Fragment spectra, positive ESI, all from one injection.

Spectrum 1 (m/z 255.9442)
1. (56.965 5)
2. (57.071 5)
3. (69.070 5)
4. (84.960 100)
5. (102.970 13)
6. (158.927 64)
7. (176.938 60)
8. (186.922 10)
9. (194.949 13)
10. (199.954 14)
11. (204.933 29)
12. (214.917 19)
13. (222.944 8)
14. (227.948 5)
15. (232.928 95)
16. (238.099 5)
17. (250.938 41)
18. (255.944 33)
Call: Likely inorganic or metal-containing ion. Eluted at 6.7 min.

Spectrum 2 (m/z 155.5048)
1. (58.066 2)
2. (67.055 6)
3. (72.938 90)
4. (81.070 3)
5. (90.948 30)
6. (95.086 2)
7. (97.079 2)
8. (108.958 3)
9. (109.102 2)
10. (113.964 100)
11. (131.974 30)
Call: Likely inorganic or metal-containing ion. Eluted at 6.7 min.

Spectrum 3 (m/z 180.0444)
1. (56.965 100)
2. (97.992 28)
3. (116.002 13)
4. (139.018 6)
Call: Reads as calcium adduct ion (CaC6H10N3O+). Eluted at 6.9 min.

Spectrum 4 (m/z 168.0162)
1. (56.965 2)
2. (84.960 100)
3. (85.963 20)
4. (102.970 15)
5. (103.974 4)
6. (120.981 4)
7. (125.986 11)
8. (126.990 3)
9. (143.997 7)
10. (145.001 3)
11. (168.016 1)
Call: Likely inorganic or metal-containing ion. Eluted at 6.6 min.

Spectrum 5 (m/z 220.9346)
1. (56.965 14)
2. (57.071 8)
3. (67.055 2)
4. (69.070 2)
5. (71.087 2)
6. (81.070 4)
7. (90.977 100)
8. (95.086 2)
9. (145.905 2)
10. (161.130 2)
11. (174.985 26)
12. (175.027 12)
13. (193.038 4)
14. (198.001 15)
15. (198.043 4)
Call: Likely inorganic or metal-containing ion. This scan alone may not settle the call. Eluted at 6.7 min.

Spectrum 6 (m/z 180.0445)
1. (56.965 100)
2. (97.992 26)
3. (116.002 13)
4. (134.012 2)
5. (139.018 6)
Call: Reads as calcium adduct ion (CaC6H10N3O+). Eluted at 6.6 min.

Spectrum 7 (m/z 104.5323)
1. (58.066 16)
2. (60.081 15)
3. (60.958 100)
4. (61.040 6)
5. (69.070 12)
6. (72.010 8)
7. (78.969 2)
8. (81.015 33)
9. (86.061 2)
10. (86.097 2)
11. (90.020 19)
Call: Unknown. Eluted at 6.5 min.

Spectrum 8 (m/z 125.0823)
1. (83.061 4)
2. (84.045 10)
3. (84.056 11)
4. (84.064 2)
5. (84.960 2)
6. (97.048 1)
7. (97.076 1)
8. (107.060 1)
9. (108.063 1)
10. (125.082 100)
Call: Low-mass fragments fit 97.076 C5H9N2+, 84.056 C3H6N3+, 84.045 C4H6NO+, 83.061 C4H7N2+. Often a marker: 84.045 (glutamate or glutamine fragment); isomers are possible. Eluted at 6.7 min.

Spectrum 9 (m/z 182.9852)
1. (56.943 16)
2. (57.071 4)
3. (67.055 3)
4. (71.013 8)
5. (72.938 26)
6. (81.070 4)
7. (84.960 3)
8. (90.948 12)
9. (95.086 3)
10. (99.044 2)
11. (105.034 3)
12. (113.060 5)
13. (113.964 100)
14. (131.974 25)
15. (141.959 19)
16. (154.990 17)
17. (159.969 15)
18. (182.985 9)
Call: Likely inorganic or metal-containing ion. Eluted at 7.1 min.

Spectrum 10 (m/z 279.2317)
1. (55.055 12) C4H7+
2. (57.071 27) C4H9+
3. (67.055 64) C5H7+
4. (69.070 10) C5H9+
5. (79.055 11) C6H7+
6. (81.070 66) C6H9+ (C12H22O2 lost)
7. (83.086 5) C6H11+ (C12H20O2 lost)
8. (93.070 12) C7H9+ (C11H22O2 lost)
9. (95.086 55) C7H11+ (C11H20O2 lost)
10. (107.086 8) C8H11+ (C10H20O2 lost)
11. (109.101 38) C8H13+ (C10H18O2 lost)
12. (121.101 8) C9H13+ (C9H18O2 lost)
13. (123.117 15) C9H15+ (C9H16O2 lost)
14. (127.111 5) C8H15O+ (C10H16O lost)
15. (135.117 6) C10H15+ (C8H16O2 lost)
16. (149.023 100)
17. (169.122 20) C10H17O2+ (C8H14 lost)
18. (279.231 42) C18H31O2+ (precursor)
Call: Composition C18H31O2+; not identified further. Eluted at 6.9 min.

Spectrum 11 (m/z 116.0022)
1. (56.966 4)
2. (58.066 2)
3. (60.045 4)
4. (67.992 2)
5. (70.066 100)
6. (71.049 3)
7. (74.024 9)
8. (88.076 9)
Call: Unassigned. Eluted at 6.7 min.

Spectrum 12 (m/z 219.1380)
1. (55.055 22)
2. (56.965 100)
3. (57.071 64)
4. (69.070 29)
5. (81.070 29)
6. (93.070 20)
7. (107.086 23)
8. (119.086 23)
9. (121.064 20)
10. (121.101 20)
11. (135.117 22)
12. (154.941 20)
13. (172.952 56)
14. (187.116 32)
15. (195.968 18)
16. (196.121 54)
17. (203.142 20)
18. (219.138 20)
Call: Best ion formula, uncertain: C14H19O2+. Eluted at 6.7 min.

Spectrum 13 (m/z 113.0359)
1. (59.049 1)
2. (59.061 1)
3. (67.055 1)
4. (68.050 2)
5. (69.034 32)
6. (70.029 40) C3H4NO+ (HNCO lost)
7. (70.961 3)
8. (71.049 1)
9. (86.060 4)
10. (95.024 3) C4H3N2O+ (H2O lost)
11. (95.061 1)
12. (96.008 24) C4H2NO2+ (NH3 lost)
13. (98.115 1)
14. (113.035 100) C4H5N2O2+ (precursor)
Call: [M+H]+ of C4H4N2O2; best candidate, uncertain: Uracil, O=c1cc[nH]c(=O)[nH]1. Eluted at 6.8 min.
Possible structures for C4H4N2O2 [M+H]+ (probability): 52% Uracil, O=c1cc[nH]c(=O)[nH]1; 48% other

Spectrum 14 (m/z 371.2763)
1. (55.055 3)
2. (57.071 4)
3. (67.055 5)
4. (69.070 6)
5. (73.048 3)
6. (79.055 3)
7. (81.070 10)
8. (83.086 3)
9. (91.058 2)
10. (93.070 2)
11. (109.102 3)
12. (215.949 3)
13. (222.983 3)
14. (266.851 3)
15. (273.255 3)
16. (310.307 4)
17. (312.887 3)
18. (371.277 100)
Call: Low-mass fragments fit 109.102 C8H13+, 93.070 C7H9+, 83.086 C6H11+, 81.070 C6H9+, 79.055 C6H7+, 69.070 C5H9+, 67.055 C5H7+, 55.055 C4H7+. Eluted at 6.9 min.

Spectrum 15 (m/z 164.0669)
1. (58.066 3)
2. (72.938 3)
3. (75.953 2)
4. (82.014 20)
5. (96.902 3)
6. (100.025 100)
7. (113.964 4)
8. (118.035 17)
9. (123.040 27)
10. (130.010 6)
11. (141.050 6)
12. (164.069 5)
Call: Reads as magnesium adduct ion (MgC6H10N3O+). Eluted at 6.9 min.

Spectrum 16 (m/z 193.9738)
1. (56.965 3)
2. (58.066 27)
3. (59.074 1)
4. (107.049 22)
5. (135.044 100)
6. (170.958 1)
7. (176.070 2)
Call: Not annotated. Eluted at 6.6 min.

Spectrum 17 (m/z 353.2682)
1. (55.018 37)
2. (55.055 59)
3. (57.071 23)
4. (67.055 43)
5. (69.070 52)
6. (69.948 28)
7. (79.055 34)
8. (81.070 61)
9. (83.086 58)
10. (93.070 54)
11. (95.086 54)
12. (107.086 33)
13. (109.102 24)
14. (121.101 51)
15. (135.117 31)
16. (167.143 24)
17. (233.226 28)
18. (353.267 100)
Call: Low-mass fragments fit 135.117 C10H15+, 121.101 C9H13+, 109.102 C8H13+, 107.086 C8H11+, 95.086 C7H11+, 93.070 C7H9+, 83.086 C6H11+, 81.070 C6H9+, 79.055 C6H7+, 69.070 C5H9+, 67.055 C5H7+, 57.071 C4H9+, 55.018 C3H3O+. Eluted at 6.6 min.

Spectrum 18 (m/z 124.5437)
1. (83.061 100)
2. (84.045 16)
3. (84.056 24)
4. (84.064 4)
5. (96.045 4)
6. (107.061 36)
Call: Unassigned. Eluted at 6.6 min.

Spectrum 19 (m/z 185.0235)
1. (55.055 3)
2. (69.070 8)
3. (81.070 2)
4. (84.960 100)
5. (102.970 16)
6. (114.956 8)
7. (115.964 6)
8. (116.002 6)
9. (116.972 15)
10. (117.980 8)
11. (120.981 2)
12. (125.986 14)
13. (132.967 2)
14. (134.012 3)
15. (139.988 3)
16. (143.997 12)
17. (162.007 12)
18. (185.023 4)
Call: Likely inorganic or metal-containing ion. Eluted at 7.1 min.

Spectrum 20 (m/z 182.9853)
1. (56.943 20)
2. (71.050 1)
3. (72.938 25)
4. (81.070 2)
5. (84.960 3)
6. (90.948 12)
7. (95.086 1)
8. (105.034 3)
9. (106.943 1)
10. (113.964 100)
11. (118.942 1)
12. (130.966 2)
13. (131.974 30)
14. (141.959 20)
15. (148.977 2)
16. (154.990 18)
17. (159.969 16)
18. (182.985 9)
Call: Likely inorganic or metal-containing ion. Eluted at 6.7 min.

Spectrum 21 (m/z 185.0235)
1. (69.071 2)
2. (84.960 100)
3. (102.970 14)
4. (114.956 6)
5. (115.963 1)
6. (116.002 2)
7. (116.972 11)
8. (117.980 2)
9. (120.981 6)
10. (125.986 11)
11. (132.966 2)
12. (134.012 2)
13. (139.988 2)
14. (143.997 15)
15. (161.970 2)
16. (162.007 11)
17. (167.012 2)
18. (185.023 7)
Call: Reads as calcium adduct ion (CaC5H9N2O3+). Eluted at 6.8 min.

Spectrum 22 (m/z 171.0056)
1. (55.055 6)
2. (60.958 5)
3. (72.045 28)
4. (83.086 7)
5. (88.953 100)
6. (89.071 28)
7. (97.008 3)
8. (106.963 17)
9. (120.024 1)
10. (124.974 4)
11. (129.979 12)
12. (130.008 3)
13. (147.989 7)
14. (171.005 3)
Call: No annotation. Eluted at 6.7 min.

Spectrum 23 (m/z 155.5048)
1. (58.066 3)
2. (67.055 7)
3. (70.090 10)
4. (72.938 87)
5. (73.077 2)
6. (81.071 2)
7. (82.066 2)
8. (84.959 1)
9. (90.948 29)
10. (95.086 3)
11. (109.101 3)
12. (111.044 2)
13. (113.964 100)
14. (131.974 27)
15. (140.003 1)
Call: Likely inorganic or metal-containing ion. Eluted at 7.1 min.

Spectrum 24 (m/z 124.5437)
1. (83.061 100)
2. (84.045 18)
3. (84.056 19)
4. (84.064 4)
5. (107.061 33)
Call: Unassigned. Eluted at 7.1 min.

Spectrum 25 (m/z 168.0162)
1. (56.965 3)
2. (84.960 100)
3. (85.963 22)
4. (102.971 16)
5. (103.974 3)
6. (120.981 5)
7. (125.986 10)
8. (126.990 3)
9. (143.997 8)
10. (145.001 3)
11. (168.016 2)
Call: Likely inorganic or metal-containing ion. Eluted at 7.0 min.

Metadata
Acquired on: Q Exactive Plus
Method: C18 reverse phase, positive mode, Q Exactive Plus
Extract: methanol/dichloromethane/ethyl acetate/acetonitrile 1:1:1:1
Material: backyard soil
Setting: city: Ladera Ranch
State: CA
Data set: Universtiy of Oklahoma USA soils 2019
Tags: soil, citizen science
Repository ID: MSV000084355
